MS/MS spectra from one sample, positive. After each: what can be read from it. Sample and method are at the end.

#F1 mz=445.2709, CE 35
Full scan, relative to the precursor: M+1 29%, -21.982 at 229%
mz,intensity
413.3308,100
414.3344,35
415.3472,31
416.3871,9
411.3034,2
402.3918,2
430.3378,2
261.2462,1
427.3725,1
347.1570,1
Ion formula probably C28H38NaO3+. Another ion of the same compound would help confirm this. Some main peaks are unassigned, so the spectrum may be mixed. Eluted at 104.2 min.

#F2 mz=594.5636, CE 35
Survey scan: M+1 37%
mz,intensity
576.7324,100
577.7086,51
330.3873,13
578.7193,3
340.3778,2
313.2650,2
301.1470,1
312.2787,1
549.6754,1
Likely inorganic or metal-containing ion. This scan alone may not settle the call. Eluted at 104.8 min.

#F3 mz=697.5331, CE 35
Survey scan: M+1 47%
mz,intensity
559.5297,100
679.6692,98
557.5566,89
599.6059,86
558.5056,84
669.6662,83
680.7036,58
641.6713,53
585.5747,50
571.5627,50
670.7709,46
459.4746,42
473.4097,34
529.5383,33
Likely inorganic or metal-containing ion. Eluted at 99.5 min.

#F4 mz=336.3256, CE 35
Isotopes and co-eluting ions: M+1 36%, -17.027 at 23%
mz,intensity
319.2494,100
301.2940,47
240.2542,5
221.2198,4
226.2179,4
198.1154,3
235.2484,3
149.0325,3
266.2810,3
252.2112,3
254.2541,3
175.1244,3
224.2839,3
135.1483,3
Ion formula probably C22H42NO+. This scan alone may not settle the call. Some main peaks are unassigned, so the spectrum may be mixed. Eluted at 101.5 min.

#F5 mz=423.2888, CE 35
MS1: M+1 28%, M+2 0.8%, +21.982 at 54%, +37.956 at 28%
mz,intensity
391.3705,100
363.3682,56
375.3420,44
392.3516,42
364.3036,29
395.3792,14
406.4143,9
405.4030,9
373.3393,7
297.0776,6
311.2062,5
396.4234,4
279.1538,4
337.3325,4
Ion formula probably C28H39O3+. This scan alone may not settle the call. Some main peaks are unassigned, so the spectrum may be mixed. Eluted at 104.1 min.

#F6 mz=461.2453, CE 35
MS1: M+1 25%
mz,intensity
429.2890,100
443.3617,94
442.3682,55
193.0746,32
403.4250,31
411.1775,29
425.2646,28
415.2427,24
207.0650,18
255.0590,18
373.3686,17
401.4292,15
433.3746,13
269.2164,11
Ion formula probably C28H38KO3+. Another ion of the same compound would help confirm this. Some main peaks are unassigned, so the spectrum may be mixed. Eluted at 103.2 min.

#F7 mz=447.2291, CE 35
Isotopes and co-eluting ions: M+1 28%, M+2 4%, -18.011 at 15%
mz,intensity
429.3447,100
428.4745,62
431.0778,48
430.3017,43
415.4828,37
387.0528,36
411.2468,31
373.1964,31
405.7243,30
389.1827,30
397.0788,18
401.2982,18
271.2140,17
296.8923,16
Ion formula probably C27H36KO3+. Another ion of the same compound would help confirm this. Some main peaks are unassigned, so the spectrum may be mixed. Eluted at 100.8 min.

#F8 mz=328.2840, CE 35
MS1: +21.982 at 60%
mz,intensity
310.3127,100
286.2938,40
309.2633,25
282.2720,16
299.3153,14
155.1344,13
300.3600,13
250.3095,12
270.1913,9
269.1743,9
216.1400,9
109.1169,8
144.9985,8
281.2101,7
Ion formula C19H38NO3+; adduct and structure open. This scan alone may not settle the call. Some main peaks are unassigned, so the spectrum may be mixed. Eluted at 100.1 min.

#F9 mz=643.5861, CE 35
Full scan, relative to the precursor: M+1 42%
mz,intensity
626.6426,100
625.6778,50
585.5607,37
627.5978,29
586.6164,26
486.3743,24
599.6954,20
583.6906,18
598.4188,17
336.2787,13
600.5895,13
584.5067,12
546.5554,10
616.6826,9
Likely inorganic or metal-containing ion. Eluted at 103.7 min.

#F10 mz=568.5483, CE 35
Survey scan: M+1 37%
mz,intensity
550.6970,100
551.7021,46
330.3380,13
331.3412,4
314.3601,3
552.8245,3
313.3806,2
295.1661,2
Likely inorganic or metal-containing ion. This scan alone may not settle the call. Eluted at 104.4 min.

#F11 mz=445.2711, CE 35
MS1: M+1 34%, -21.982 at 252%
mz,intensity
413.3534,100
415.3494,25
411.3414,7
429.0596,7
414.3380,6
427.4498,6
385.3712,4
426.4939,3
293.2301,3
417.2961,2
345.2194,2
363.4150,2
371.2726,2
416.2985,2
Ion formula probably C28H38NaO3+. Another ion of the same compound would help confirm this. Some main peaks are unassigned, so the spectrum may be mixed. Eluted at 103.2 min.

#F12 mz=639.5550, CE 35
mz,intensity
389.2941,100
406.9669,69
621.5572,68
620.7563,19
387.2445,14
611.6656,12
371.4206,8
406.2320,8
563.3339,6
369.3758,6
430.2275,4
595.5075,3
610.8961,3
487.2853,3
Ion formula probably C39H75O6+. This scan alone may not settle the call. Some main peaks are unassigned, so the spectrum may be mixed. Eluted at 99.4 min.

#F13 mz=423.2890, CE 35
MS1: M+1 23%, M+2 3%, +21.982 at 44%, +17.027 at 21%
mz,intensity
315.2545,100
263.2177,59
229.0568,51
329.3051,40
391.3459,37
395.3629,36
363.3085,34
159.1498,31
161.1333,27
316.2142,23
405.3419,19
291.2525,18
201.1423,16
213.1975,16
Ion formula probably C28H39O3+. This scan alone may not settle the call. Some main peaks are unassigned, so the spectrum may be mixed. Eluted at 103.2 min.

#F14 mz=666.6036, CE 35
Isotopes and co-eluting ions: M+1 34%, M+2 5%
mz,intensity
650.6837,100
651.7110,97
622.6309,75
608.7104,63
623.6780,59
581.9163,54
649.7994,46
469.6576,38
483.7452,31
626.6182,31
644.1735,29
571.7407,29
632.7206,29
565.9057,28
Likely inorganic or metal-containing ion. Eluted at 103.7 min.

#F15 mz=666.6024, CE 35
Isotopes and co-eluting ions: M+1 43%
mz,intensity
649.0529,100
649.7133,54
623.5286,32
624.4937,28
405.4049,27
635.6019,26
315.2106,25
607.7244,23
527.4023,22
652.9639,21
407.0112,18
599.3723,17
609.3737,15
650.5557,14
Ion formula probably C41H80NO5+. This scan alone may not settle the call. Some main peaks are unassigned, so the spectrum may be mixed. Eluted at 105.0 min.

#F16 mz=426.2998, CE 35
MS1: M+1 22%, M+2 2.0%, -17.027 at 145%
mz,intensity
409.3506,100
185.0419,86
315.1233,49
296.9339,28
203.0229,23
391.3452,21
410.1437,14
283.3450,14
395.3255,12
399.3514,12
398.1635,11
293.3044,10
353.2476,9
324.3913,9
Ion formula probably C27H40NO3+. Another ion of the same compound would help confirm this. Some main peaks are unassigned, so the spectrum may be mixed. Eluted at 100.8 min.

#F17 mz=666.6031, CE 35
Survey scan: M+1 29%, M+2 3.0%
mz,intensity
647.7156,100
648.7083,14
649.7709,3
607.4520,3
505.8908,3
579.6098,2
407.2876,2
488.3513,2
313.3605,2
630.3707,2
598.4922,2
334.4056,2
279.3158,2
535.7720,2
Ion formula probably C41H80NO5+. This scan alone may not settle the call. Some main peaks are unassigned, so the spectrum may be mixed. Eluted at 102.8 min.

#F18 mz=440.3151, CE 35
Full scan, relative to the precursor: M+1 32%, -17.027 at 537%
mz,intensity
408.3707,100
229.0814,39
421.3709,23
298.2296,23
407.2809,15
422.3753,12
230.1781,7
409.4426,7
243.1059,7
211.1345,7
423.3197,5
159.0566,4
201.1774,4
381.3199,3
Ion formula probably C28H42NO3+. Some main peaks are unassigned, so the spectrum may be mixed. Eluted at 103.2 min.

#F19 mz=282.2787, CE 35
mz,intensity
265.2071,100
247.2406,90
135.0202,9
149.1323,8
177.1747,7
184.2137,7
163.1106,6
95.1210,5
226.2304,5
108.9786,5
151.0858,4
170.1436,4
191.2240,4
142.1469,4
Ion formula probably C18H36NO+. Some main peaks are unassigned, so the spectrum may be mixed. Eluted at 104.8 min.

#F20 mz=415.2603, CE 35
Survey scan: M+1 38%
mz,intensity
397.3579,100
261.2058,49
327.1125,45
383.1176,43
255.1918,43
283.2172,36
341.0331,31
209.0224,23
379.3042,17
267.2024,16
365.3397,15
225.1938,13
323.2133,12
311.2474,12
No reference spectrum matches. No confident formula. Mass differences fit C5H8O4 to 283.2172. Eluted at 104.4 min.

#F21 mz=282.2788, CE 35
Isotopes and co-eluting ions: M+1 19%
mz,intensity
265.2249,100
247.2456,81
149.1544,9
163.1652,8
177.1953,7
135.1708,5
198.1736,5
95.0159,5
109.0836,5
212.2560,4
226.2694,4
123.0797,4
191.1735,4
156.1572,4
Ion formula probably C18H36NO+. Some main peaks are unassigned, so the spectrum may be mixed. Eluted at 100.1 min.

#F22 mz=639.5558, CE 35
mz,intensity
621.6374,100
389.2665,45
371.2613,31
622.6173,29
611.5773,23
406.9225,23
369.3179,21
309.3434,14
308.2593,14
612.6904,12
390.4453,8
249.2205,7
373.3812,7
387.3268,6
Ion formula probably C39H75O6+. This scan alone may not settle the call. Some main peaks are unassigned, so the spectrum may be mixed. Eluted at 102.6 min.

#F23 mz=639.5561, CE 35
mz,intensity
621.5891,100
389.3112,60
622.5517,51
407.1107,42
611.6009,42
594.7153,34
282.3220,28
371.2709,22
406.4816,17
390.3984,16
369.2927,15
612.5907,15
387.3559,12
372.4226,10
Ion formula probably C39H75O6+. This scan alone may not settle the call. Some main peaks are unassigned, so the spectrum may be mixed. Eluted at 102.0 min.

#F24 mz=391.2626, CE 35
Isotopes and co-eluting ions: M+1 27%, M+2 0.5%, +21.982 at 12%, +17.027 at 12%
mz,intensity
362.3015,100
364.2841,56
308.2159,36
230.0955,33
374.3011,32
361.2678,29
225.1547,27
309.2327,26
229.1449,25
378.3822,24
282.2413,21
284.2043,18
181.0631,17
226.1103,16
Ion formula probably C27H35O2+. Another ion of the same compound would help confirm this. Some main peaks are unassigned, so the spectrum may be mixed. Eluted at 100.9 min.

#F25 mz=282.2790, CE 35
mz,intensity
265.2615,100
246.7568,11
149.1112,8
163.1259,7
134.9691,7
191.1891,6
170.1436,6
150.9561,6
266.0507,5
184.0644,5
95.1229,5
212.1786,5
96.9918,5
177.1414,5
Ion formula probably C18H36NO+. Some main peaks are unassigned, so the spectrum may be mixed. Eluted at 102.2 min.

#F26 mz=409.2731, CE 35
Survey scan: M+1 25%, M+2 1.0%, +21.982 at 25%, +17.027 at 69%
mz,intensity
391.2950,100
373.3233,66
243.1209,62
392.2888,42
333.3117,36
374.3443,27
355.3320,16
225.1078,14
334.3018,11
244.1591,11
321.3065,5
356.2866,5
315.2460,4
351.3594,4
Ion formula probably C27H37O3+. This scan alone may not settle the call. Some main peaks are unassigned, so the spectrum may be mixed. Eluted at 100.8 min.

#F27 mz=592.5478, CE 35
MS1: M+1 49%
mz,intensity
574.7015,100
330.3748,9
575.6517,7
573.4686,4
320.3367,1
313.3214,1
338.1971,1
Likely inorganic or metal-containing ion. This scan alone may not settle the call. Eluted at 101.2 min.

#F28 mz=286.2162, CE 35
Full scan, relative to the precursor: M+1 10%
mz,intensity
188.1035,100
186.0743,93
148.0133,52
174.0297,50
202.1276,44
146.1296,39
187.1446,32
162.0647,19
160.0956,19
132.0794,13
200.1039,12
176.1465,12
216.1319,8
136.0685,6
Ion formula probably C19H28NO+. This scan alone may not settle the call. Some main peaks are unassigned, so the spectrum may be mixed. Eluted at 100.8 min.

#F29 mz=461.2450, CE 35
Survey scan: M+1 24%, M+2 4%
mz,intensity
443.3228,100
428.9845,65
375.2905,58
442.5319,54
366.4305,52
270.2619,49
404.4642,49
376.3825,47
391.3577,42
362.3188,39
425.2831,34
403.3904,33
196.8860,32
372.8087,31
Ion formula probably C28H38KO3+. Another ion of the same compound would help confirm this. Some main peaks are unassigned, so the spectrum may be mixed. Eluted at 104.2 min.

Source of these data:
Listed for the study as a whole: Petroselinum crispum, blank sample
MS platform: LTQ-FT (Thermo Fisher Scientific)
Run details: organism: Petroselinum crispum; tissue: root; cultivar: Paramount
Title: LC-MS analysis of parsley
